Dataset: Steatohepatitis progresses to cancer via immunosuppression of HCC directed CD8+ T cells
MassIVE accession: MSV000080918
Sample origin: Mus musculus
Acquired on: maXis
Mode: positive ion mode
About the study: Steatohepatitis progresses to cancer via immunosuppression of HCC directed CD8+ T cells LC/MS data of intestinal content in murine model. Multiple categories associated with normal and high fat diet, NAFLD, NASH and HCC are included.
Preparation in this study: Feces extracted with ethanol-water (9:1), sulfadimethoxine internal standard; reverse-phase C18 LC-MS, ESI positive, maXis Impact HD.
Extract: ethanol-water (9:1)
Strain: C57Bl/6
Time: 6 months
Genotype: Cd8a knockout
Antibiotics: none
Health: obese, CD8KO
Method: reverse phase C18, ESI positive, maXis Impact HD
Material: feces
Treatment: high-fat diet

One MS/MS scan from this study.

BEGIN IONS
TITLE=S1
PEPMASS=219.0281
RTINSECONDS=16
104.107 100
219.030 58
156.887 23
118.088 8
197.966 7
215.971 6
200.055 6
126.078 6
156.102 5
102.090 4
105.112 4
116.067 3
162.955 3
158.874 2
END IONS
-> Likely inorganic or metal-containing ion. This scan alone may not settle the call.
